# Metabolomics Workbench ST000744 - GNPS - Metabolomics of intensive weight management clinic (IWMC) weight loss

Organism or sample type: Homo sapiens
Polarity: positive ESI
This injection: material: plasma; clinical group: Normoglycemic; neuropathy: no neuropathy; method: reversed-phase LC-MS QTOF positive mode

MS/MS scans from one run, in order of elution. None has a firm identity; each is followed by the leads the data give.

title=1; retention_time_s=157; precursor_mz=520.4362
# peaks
(184.0704 | 17)
(239.1558 | 9)
(279.2280 | 9)
(377.0894 | 14)
(433.1547 | 17)
(467.3885 | 14) C32H51O2+ (loss of 2 H2O + NH3)
(485.3939 | 11)
(503.2283 | 19)
(503.3048 | 12)
(503.4072 | 100) C32H55O4+ (loss of NH3)
//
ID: Ion formula probably C32H58NO4+.

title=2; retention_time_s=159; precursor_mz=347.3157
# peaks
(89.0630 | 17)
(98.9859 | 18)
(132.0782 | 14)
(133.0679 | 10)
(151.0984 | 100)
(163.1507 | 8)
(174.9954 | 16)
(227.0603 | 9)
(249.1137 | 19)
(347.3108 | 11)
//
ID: Ion formula probably C20H43O4+. This scan alone may not settle the call.

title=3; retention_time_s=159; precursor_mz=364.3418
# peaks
(89.0596 | 23)
(107.0705 | 2)
(133.0856 | 8)
(151.0967 | 100) C6H15O4+
(347.3170 | 47) C20H43O4+ (loss of NH3)
(364.3427 | 48) precursor
//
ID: [M+NH4]+ of C20H42O4; probably 2-[2-(2-tetradecoxyethoxy)ethoxy]ethanol, CCCCCCCCCCCCCCOCCOCCOCCO or a near isomer. Likely class: Organooxygen compounds.
Chance of each structure for C20H42O4 [M+NH4]+: 2-[2-(2-tetradecoxyethoxy)ethoxy]ethanol, CCCCCCCCCCCCCCOCCOCCOCCO, p=72%; not listed, p=28%

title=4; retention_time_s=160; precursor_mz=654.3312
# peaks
(337.0242 | 4)
(393.0872 | 6) C15H23O8P2+
(469.1181 | 4)
(525.1805 | 14) C25H35O8P2+ (loss of C8H19N)
(581.2423 | 34) C29H43O8P2+ (loss of C4H11N)
(635.2762 | 2)
(637.3049 | 100) C33H51O8P2+ (loss of NH3)
(638.9629 | 2)
(654.3311 | 14) precursor
//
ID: Tentatively CC(C)(C)c1ccc(OP2(=O)OCC3(CO2)COP(=O)(Oc2ccc(C(C)(C)C)cc2C(C)(C)C)OC3)c(C(C)(C)C)c1 (C33H50O8P2, [M+NH4]+).
Chance of each structure for C33H50O8P2 [M+NH4]+: CC(C)(C)c1ccc(OP2(=O)OCC3(CO2)COP(=O)(Oc2ccc(C(C)(C)C)cc2C(C)(C)C)OC3)c(C(C)(C)C)c1, p=63%; not listed, p=37%

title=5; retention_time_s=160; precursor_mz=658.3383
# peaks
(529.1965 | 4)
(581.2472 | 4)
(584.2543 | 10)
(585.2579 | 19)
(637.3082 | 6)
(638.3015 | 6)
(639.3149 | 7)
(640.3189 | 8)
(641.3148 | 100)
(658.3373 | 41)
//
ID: Mass differences fit NH3 to 641.3148. Ranked ion formulas (unconfirmed): C27H52N3O15+, score 0.15. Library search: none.

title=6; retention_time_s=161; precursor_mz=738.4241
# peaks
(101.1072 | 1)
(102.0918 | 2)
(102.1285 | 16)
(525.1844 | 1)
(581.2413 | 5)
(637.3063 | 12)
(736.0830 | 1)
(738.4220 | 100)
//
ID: Low-mass fragments fit 102.1285 C6H16N+, 102.0918 C5H12NO+, 101.1072 C5H13N2+. Formula: undetermined. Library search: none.

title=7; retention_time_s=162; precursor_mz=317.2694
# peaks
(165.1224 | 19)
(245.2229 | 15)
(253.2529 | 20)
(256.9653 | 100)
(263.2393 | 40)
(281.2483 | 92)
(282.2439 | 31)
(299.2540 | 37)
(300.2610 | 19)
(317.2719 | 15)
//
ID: Ion formula C18H37O4+; adduct and structure open. This scan alone may not settle the call.

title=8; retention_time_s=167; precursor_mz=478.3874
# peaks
(88.1115 | 66) C5H14N+
(167.9938 | 4)
(373.9063 | 4)
(397.3408 | 4)
(443.3295 | 5)
(443.3618 | 23)
(450.1969 | 4)
(460.1873 | 4)
(461.3774 | 9)
(478.3901 | 100) precursor
//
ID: Ion formula probably C29H52NO4+. This scan alone may not settle the call.

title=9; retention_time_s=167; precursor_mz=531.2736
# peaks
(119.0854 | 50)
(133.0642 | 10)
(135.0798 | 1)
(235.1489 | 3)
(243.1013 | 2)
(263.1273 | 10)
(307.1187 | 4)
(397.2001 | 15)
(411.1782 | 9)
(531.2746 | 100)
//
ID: Ranked ion formulas (unconfirmed): C33H39O6+, score 0.54. Assuming C33H39O6+: main product ions: 411.1782 C24H27O6+, 397.2001 C24H29O5+, 307.1187 C16H19O6+, 263.1273 C15H19O4+, 243.1013 C15H15O3+, 235.1489 C18H19+, 133.0642 C9H9O+, 119.0854 C9H11+. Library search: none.

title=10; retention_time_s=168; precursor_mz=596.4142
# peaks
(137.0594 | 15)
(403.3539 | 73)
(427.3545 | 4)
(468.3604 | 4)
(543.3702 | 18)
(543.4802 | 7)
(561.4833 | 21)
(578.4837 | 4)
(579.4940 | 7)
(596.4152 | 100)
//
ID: Ion formula probably C33H58NO8+. This scan alone may not settle the call.

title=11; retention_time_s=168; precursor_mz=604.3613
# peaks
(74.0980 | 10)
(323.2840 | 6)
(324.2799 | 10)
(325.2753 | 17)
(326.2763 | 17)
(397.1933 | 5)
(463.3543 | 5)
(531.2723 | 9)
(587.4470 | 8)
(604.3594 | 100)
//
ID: Formula: undetermined. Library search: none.

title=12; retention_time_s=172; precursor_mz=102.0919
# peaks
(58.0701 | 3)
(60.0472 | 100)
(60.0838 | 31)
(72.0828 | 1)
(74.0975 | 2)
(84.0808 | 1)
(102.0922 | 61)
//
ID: Ion formula probably C5H12NO+.

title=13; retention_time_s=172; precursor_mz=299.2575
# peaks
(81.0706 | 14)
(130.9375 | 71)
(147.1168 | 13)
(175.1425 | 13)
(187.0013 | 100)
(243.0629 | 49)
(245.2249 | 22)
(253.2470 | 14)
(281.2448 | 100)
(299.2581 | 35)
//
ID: Ion C18H35O3+, likely [M+H]+ of C18H34O3; structure open.

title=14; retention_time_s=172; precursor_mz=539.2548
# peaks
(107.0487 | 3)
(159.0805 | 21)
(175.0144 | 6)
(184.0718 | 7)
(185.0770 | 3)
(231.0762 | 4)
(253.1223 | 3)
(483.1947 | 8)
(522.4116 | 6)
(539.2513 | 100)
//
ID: Mass differences fit C4H8 to 483.1947. Formula: undetermined. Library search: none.

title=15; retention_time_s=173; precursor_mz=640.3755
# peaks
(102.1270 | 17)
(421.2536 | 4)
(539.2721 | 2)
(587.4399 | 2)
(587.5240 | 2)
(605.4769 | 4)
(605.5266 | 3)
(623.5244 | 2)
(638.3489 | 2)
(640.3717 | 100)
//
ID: Low-mass fragments fit 102.1270 C6H16N+. Formula: undetermined. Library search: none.

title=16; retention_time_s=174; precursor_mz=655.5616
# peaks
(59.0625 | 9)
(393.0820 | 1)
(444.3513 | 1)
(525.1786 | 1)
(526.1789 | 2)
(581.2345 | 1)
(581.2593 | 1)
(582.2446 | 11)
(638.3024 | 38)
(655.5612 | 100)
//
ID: Ion formula C38H75N2O6+; adduct and structure open. Another ion of the same compound would help confirm this.

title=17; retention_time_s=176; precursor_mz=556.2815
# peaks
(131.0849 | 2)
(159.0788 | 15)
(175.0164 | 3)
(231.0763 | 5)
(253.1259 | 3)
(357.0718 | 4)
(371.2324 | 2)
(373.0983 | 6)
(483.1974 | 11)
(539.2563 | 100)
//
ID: Mass differences fit NH3 to 539.2563. Ranked ion formulas (unconfirmed): C30H42N3O5S+, score 0.17. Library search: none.

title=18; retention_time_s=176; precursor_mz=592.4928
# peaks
(279.2358 | 11)
(403.3534 | 10)
(416.3592 | 4)
(423.3698 | 3)
(475.3850 | 6)
(521.4340 | 7) C36H57O2+ (loss of H9NO3)
(533.2744 | 6)
(539.4402 | 24)
(557.4559 | 100) C36H61O4+ (loss of H2O + NH3)
(575.4664 | 97) C36H63O5+ (loss of NH3)
//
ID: Ion C36H66NO5+, likely [M+NH4]+ of C36H62O5; structure open. This scan alone may not settle the call.

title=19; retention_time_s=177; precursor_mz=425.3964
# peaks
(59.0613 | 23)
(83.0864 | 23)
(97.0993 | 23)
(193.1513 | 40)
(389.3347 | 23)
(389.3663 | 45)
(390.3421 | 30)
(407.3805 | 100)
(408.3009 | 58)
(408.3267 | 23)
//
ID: Ion formula probably C27H53O3+. This scan alone may not settle the call.

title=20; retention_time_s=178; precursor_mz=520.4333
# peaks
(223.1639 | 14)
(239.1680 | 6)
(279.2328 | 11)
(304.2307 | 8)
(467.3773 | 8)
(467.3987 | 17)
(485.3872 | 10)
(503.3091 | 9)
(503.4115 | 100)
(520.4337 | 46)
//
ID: Ranked ion formulas (unconfirmed): C32H58NO4+, score 0.40. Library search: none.

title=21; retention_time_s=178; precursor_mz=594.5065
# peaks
(279.2334 | 5)
(391.3563 | 10) C26H47O2+
(405.3726 | 5) C27H49O2+ (loss of C9H19NO3)
(447.3476 | 5)
(449.3604 | 3)
(523.4521 | 11) C36H59O2+ (loss of H9NO3)
(541.4629 | 24) C36H61O3+ (loss of 2 H2O + NH3)
(559.4714 | 100) C36H63O4+ (loss of H2O + NH3)
(577.4830 | 69) C36H65O5+ (loss of NH3)
(594.5049 | 29) precursor
//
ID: Ion C36H68NO5+, likely [M+NH4]+ of C36H64O5; structure open.

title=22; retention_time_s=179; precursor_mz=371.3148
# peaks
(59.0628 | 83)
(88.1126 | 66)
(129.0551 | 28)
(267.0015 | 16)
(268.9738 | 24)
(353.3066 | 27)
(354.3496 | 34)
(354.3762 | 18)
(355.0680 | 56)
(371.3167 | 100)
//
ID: Ion formula C22H43O4+; adduct and structure open. This scan alone may not settle the call.

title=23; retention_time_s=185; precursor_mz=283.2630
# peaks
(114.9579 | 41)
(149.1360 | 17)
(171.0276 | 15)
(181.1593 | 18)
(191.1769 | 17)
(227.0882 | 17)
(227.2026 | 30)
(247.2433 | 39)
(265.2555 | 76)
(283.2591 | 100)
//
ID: Mass differences fit 2 H2O to 247.2433. Formula: undetermined. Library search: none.

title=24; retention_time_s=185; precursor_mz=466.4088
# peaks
(89.0590 | 5)
(133.0856 | 7)
(239.1482 | 11) C10H23O6+
(294.3130 | 9)
(406.2373 | 7)
(413.3484 | 4)
(431.3504 | 9)
(448.3225 | 4)
(449.3835 | 100) C25H53O6+ (loss of NH3)
(466.4080 | 98) precursor
//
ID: [M+NH4]+ of C25H52O6; a weak lead is CCCCCCCCCCCCCCCOCCOCCOCCOCCOCCO or something close to it. Likely class: Organooxygen compounds.
Chance of each structure for C25H52O6 [M+NH4]+: CCCCCCCCCCCCCCCOCCOCCOCCOCCOCCO, p=57%; not listed, p=43%

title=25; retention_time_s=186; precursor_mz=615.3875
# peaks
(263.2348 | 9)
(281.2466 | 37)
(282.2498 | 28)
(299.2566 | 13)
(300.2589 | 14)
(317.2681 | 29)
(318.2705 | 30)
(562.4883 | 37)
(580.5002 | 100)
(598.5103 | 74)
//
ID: Ion formula probably C34H56NaO8+. Another ion of the same compound would help confirm this.

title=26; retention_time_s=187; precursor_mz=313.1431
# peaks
(65.0413 | 4)
(91.0551 | 70) C7H7+
(149.0223 | 100) C8H5O3+ (loss of C11H16O)
(170.0398 | 4)
(205.0853 | 24) C12H13O3+ (loss of C7H8O)
(212.1031 | 3)
(239.0650 | 4)
(281.2429 | 4)
(295.3011 | 8)
(313.1450 | 25) precursor
//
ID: [M+H]+ of C19H20O4; probably Benzyl butyl phthalate, CCCCOC(=O)c1ccccc1C(=O)OCc1ccccc1 or a near isomer. Likely class: Benzene and substituted derivatives.
Chance of each structure for C19H20O4 [M+H]+: Benzyl butyl phthalate, CCCCOC(=O)c1ccccc1C(=O)OCc1ccccc1, p=44%; not listed, p=56%

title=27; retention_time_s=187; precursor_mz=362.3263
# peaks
(57.0723 | 4)
(71.0864 | 4)
(85.1012 | 3)
(95.0856 | 4)
(123.1153 | 3)
(253.2522 | 28) C17H33O+ (loss of C3H11NO3)
(271.2625 | 7) C17H35O2+ (loss of C3H9NO2)
(327.2892 | 100) C20H39O3+ (loss of H2O + NH3)
(345.2998 | 58) C20H41O4+ (loss of NH3)
(362.3248 | 17) precursor
//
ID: Likely the lipid MG 17:0 (C20H40O4, [M+NH4]+).

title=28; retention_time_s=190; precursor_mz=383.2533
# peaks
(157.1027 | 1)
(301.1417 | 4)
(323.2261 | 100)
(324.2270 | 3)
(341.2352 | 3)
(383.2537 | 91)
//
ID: Ion formula probably C20H40KO4+. Another ion of the same compound would help confirm this.

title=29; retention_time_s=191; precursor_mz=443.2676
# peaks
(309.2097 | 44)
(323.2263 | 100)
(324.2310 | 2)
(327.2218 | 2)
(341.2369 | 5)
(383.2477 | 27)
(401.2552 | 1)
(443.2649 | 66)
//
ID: Mass differences fit C2H4O2 to 383.2477. Ranked ion formulas (unconfirmed): C21H39N4O4S+, score 0.23. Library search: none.

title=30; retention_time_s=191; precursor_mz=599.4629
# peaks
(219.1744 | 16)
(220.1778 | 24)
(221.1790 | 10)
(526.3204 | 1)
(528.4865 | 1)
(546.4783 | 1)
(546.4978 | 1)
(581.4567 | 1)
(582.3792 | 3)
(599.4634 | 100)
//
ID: Ion formula probably C36H64NaO5+. Another ion of the same compound would help confirm this.

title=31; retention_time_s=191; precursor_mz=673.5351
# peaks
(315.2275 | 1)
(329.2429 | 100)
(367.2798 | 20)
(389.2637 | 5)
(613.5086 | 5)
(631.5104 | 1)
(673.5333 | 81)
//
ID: Ranked ion formulas (unconfirmed): C37H73N2O8+, score 0.27. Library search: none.

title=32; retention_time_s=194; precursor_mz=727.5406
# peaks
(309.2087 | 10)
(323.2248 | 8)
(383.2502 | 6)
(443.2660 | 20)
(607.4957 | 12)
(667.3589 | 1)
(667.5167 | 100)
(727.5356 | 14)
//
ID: Ranked ion formulas (unconfirmed): C38H81O8P2+, score 0.11. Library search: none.

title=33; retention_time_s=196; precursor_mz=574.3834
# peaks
(149.0228 | 49) C8H5O3+
(205.0860 | 36) C12H13O3+
(277.2143 | 3)
(279.1588 | 100) C16H23O4+
(296.1873 | 4)
(515.3138 | 25)
(539.4474 | 3)
(556.4497 | 4)
(557.4524 | 13)
(574.3813 | 87) precursor
//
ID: Ion C28H58NNaO7P+, likely [M+Na]+ of C28H58NO7P; structure open. Likely class: Glycerophospholipids.

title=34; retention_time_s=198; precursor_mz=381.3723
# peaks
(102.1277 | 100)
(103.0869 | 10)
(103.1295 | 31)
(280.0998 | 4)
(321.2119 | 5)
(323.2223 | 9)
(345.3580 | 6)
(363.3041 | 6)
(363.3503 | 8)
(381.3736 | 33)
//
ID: Low-mass fragments fit 103.0869 C4H11N2O+, 102.1277 C6H16N+. Formula: undetermined. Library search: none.
